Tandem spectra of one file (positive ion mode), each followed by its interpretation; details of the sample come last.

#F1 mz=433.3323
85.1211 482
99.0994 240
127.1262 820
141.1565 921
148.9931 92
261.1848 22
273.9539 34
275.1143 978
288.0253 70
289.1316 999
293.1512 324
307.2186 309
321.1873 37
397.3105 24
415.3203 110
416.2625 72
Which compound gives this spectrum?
Best ion formula, uncertain: C27H45O4+. This scan alone may not settle the call. Some main peaks are unassigned, so the spectrum may be mixed. Elutes at 14.2 min.

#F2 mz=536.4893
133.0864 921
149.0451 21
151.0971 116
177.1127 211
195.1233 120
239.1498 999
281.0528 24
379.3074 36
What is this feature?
Small ions: 151.0971 C6H15O4+, 133.0864 C6H13O3+. Commonly read as 133.0864 (polyethylene glycol unit), though other structures fit. Elutes at 14.0 min.

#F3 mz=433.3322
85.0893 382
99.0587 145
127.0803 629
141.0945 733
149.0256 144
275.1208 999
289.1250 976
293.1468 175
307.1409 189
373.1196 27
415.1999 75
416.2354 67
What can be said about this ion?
Best ion formula, uncertain: C27H45O4+. This scan alone may not settle the call. Some main peaks are unassigned, so the spectrum may be mixed. Elutes at 14.5 min.

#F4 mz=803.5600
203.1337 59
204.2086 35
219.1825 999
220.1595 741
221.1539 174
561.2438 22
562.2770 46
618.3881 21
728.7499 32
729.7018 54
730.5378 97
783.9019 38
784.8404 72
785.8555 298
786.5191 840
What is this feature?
Best ion formula, uncertain: C48H73N4O6+. The selected precursor is its M+2 isotope peak. Elutes at 14.3 min.

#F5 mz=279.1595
111.0437 26
137.0972 25
149.0239 999 C8H5O3+
159.1164 21
191.1076 22
215.1443 21
233.1540 27
261.1099 20
261.1497 31
279.1578 265 C16H23O4+ precursor
What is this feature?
Tentatively Dibutyl phthalate, CCCCOC(=O)c1ccccc1C(=O)OCCCC or a related isomer (C16H22O4, [M+H]+). Estimated probability 0.50. Elutes at 14.3 min.
Structure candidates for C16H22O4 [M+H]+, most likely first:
  Dibutyl phthalate, CCCCOC(=O)c1ccccc1C(=O)OCCCC 0.50
  Diisobutyl phthalate, CC(C)COC(=O)c1ccccc1C(=O)OCC(C)C 0.07
  MEHP, CCCCC(CC)COC(=O)c1ccccc1C(=O)O 0.05
  not listed 0.38

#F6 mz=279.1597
99.1088 23
107.0856 31
109.1014 29
111.0800 27
121.1019 35
123.0811 40
126.0747 22
137.0963 37
139.0750 27
149.0240 999 C8H5O3+
151.1129 27
163.1116 25
165.8394 27
209.9336 22
219.1041 26
221.1188 28
223.0641 21
246.0197 21
259.8320 22
261.1499 29
279.1582 309 C16H23O4+ precursor
What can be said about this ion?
Ion C16H23O4+, likely [M+H]+ of C16H22O4; structure open. Likely class: Benzene and substituted derivatives. Estimated probability 0.99. Elutes at 14.0 min.
Structure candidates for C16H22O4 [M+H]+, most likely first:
  Dibutyl phthalate, CCCCOC(=O)c1ccccc1C(=O)OCCCC 0.30
  Diisobutyl phthalate, CC(C)COC(=O)c1ccccc1C(=O)OCC(C)C 0.08
  MEHP, CCCCC(CC)COC(=O)c1ccccc1C(=O)O 0.06
  Octyl hydrogen phthalate, CCCCCCCCOC(=O)c1ccccc1C(=O)O 0.05
  Di-tert-butyl phthalate, CC(C)(C)OC(=O)c1ccccc1C(=O)OC(C)(C)C 0.05
  not listed 0.46

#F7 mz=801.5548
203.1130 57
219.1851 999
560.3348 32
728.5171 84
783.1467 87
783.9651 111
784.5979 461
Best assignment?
Best ion formula, uncertain: C48H73N4O6+. This scan alone may not settle the call. Elutes at 14.2 min.

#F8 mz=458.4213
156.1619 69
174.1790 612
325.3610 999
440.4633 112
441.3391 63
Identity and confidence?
Ion formula C27H56NO4+; adduct and structure open. This scan alone may not settle the call. Elutes at 14.5 min.

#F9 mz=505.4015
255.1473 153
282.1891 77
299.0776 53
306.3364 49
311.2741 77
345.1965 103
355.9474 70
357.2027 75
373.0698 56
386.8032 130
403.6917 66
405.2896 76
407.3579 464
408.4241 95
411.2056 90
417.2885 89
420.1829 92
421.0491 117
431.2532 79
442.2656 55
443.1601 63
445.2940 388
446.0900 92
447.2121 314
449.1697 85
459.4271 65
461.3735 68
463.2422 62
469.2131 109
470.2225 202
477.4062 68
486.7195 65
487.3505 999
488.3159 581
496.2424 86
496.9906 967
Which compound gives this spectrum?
Best ion formula, uncertain: C30H53N2O4+. This scan alone may not settle the call. Some main peaks are unassigned, so the spectrum may be mixed. Elutes at 14.6 min.

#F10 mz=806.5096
152.0073 54 C3H3N3NaO3+
219.1752 45 C15H23O+
241.1572 42 C15H22NaO+
370.1753 228 C18H25N3NaO4+
588.3436 158
806.5105 999 C48H69N3NaO6+ precursor
Best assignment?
Tentatively CC(C)Cc1cc(Cn2c(=O)n(Cc3cc(CC(C)C)c(O)c(C(C)(C)C)c3)c(=O)n(Cc3cc(CC(C)C)c(O)c(C(C)(C)C)c3)c2=O)cc(C(C)(C)C)c1O or a related isomer (C48H69N3O6, [M+Na]+). Likely class: Benzene and substituted derivatives. Estimated probability 0.51. Elutes at 14.2 min.
Structure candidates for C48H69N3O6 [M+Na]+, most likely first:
  Irganox 3114, CC(C)(C)c1cc(Cn2c(=O)n(Cc3cc(C(C)(C)C)c(O)c(C(C)(C)C)c3)c(=O)n(Cc3cc(C(C)(C)C)c(O)c(C(C)(C)C)c3)c2=O)cc(C(C)(C)C)c1O 0.30
  CC(C)Cc1cc(Cn2c(=O)n(Cc3cc(CC(C)C)c(O)c(C(C)(C)C)c3)c(=O)n(Cc3cc(CC(C)C)c(O)c(C(C)(C)C)c3)c2=O)cc(C(C)(C)C)c1O 0.03
  not listed 0.67

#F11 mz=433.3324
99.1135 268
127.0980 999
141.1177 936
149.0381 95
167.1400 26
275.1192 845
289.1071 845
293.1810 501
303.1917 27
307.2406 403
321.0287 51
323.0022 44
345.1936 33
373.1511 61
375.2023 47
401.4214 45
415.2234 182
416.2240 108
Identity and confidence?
Best ion formula, uncertain: C27H45O4+. This scan alone may not settle the call. Some main peaks are unassigned, so the spectrum may be mixed. Elutes at 13.9 min.

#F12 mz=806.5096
241.1950 63 C18H25+
370.2182 399 C26H28NO+
588.4191 999
What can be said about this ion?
Ion C48H69N3NaO6+, likely [M+Na]+ of C48H69N3O6; structure open. Likely class: Benzene and substituted derivatives. This scan alone may not settle the call. Estimated probability 0.75. Elutes at 14.1 min.
Structure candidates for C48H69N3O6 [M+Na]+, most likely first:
  Irganox 3114, CC(C)(C)c1cc(Cn2c(=O)n(Cc3cc(C(C)(C)C)c(O)c(C(C)(C)C)c3)c(=O)n(Cc3cc(C(C)(C)C)c(O)c(C(C)(C)C)c3)c2=O)cc(C(C)(C)C)c1O 0.30
  not listed 0.70

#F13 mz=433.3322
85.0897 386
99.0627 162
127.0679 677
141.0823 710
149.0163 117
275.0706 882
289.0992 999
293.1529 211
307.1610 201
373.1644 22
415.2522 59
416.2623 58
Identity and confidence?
Best ion formula, uncertain: C27H45O4+. This scan alone may not settle the call. Some main peaks are unassigned, so the spectrum may be mixed. Elutes at 14.4 min.

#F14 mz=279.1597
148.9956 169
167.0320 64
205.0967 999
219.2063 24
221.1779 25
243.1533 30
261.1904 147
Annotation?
Best ion formula, uncertain: C16H23O4+. Some main peaks are unassigned, so the spectrum may be mixed. Elutes at 14.4 min.

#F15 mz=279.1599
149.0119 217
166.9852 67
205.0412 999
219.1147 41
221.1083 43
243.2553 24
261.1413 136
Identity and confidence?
Ion formula C16H23O4+; adduct and structure open. This scan alone may not settle the call. Some main peaks are unassigned, so the spectrum may be mixed. Elutes at 14.6 min.

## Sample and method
Acquired on: LTQ Velos ETD
Run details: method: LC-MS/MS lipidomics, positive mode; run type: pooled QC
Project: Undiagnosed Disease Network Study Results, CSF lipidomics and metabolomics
